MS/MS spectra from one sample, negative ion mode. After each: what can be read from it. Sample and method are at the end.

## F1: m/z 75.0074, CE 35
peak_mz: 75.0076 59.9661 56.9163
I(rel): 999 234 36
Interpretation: Likely inorganic or metal-containing ion. A better scan would help confirm this. Confidence 0.78. tR 386 s.

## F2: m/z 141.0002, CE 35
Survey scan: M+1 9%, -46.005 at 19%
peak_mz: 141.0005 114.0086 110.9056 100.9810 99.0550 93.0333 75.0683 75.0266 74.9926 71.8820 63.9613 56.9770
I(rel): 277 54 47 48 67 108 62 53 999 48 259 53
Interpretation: Likely inorganic or metal-containing ion. A better scan would help confirm this. Confidence 0.78. tR 403 s.

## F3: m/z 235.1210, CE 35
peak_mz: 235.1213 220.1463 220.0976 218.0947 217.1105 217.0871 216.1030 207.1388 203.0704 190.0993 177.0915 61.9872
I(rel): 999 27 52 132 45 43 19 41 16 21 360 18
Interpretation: Losses from the precursor: NH3 to 218.0947, H2O to 217.1105. Ranked ion formulas (unconfirmed): C11H15N4O2- (72% of fragment height). If right, neutral C11H16N4O2, [M-H]-. Under C11H15N4O2-: fragment formulas: 218.0947 C11H12N3O2-, 217.1105 C11H13N4O-, 190.0993 C10H12N3O-. tR 378 s.

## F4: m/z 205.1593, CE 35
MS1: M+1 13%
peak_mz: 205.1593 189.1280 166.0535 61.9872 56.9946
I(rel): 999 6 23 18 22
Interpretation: Tentative composition C14H21O-. tR 381 s.

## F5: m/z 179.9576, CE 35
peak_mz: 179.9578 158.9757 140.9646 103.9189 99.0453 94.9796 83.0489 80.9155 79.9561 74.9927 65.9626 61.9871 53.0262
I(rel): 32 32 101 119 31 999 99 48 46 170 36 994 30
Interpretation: Likely inorganic or metal-containing ion. Confidence 0.80. tR 408 s.

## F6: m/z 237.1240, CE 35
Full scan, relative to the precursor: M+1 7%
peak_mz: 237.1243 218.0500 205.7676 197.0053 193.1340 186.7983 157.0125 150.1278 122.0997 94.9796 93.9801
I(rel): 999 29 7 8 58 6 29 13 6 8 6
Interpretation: Ion formula C12H17N2O3-; adduct and structure open. A better scan would help confirm this. tR 408 s.

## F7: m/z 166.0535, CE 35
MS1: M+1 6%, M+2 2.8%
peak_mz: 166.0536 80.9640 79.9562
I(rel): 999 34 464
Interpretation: Likely inorganic or metal-containing ion. A better scan would help confirm this. Confidence 0.78. tR 404 s.

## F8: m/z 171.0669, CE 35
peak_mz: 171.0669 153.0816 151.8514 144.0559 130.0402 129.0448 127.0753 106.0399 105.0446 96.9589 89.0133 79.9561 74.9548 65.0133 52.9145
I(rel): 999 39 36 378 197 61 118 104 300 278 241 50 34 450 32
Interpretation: Tentative composition C9H7N4-. The call may need more than this one scan. tR 410 s.

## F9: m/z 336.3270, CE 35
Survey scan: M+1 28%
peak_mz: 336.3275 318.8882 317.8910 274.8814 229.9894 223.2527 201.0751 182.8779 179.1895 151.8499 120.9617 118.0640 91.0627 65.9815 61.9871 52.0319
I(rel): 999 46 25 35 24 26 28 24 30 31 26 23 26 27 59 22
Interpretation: Tentative composition C22H42NO-. A better scan would help confirm this. tR 405 s.

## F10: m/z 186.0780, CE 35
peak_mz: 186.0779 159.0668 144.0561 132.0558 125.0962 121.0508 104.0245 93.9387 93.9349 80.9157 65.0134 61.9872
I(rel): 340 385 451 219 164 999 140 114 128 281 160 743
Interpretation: Ion formula C9H8N5-; adduct and structure open. A better scan would help confirm this. tR 399 s.

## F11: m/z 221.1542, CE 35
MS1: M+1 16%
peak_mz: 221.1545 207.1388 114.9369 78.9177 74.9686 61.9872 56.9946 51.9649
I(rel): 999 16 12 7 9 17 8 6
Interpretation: Tentative composition C14H21O2-. Possibly formed in the source. tR 408 s.

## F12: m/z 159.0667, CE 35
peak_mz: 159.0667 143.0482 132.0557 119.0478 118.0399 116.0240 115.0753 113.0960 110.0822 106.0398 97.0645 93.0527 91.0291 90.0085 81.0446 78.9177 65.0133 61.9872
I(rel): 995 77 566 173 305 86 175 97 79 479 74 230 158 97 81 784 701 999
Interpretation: Tentative composition C8H7N4-. The call may need more than this one scan. tR 376 s.

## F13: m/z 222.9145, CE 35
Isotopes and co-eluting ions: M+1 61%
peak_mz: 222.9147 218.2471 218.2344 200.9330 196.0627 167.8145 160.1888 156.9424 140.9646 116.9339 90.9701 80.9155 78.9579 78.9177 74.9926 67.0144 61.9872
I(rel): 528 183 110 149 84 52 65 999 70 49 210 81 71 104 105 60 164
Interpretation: Likely inorganic or metal-containing ion. Confidence 0.80. tR 394 s.

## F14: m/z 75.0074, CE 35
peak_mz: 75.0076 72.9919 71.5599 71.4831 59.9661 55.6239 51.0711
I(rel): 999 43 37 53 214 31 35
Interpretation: Likely inorganic or metal-containing ion. Confidence 0.80. tR 398 s.

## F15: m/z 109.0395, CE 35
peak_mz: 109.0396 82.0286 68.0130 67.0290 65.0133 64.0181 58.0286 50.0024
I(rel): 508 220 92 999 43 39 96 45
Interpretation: Losses from the precursor: HCN to 82.0286, C2H2O to 67.0290. tR 395 s.

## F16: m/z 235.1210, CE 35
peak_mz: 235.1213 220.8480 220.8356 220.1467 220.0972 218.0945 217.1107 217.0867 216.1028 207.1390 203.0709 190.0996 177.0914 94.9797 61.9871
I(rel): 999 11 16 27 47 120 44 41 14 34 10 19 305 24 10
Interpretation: Losses from the precursor: NH3 to 218.0945, H2O to 217.1107. Ranked ion formulas (unconfirmed): C11H15N4O2- (62% of fragment height). If right, neutral C11H16N4O2, [M-H]-. Under C11H15N4O2-: peaks explained: 218.0945 C11H12N3O2-, 217.1107 C11H13N4O-, 190.0996 C10H12N3O-. tR 402 s.

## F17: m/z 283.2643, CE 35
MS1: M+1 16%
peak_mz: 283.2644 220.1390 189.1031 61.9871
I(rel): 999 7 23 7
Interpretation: Ion formula C18H35O2-; adduct and structure open. tR 404 s.

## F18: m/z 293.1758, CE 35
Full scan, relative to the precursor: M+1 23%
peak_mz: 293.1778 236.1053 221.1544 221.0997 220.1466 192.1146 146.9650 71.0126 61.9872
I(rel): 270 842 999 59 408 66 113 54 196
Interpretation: Ion formula C17H25O4-; adduct and structure open. A better scan would help confirm this. Confidence 0.98. tR 377 s.
Peaks: 220.1466 C14H20O2-•; 221.1544 C14H21O2- (loss of C3H4O2); 236.1053 C13H16O4-•; 293.1778 C17H25O4- precursor

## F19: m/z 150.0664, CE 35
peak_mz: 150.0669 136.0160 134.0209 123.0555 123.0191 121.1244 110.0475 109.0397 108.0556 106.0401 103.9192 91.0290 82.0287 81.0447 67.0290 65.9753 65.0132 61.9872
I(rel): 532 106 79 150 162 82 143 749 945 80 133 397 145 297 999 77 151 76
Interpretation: Losses from the precursor: HCN to 123.0555, C2H2O to 108.0556. tR 397 s.

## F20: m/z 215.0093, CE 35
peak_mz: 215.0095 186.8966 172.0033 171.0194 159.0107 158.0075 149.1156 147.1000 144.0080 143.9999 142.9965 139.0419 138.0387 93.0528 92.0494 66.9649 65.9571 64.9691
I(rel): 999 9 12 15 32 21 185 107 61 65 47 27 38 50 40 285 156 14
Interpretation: Tentative composition C10H3N2O4-. The call may need more than this one scan. The spectrum may be mixed. tR 392 s.

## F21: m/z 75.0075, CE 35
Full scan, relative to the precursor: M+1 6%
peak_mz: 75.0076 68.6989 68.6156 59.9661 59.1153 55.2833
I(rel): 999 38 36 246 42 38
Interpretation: Likely inorganic or metal-containing ion. A better scan would help confirm this. Confidence 0.78. tR 409 s.

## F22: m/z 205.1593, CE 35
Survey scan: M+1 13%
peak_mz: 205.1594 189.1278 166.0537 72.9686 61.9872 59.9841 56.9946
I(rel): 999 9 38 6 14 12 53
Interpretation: Tentative composition C14H21O-. A better scan would help confirm this. tR 403 s.

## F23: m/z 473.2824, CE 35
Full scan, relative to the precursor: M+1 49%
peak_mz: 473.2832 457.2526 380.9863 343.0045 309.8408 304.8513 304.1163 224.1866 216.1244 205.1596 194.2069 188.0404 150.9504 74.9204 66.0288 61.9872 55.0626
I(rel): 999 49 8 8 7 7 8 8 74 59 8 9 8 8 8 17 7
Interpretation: Tentative composition C28H42O4P-. tR 386 s.

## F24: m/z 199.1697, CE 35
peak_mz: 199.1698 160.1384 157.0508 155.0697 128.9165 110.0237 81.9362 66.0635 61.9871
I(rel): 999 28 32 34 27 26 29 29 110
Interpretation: Tentative composition C12H23O2-. tR 379 s.

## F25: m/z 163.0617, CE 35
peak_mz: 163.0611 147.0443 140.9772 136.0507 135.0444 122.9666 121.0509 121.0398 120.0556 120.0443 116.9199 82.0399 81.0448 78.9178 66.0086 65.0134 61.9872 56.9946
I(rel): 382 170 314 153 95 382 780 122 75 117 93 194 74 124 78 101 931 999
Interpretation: Losses from the precursor: C2H2O to 121.0509. The spectrum may be mixed. tR 380 s.

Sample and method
Mass spectrometer: Q Exactive
Run type: pooled QC
Method: HILIC negative mode DDA
This injection: chromatography: HILIC; SeQuant ZIC- pHILIC (150 x 2.1mm,5um); material: Marine particulate matter
Title: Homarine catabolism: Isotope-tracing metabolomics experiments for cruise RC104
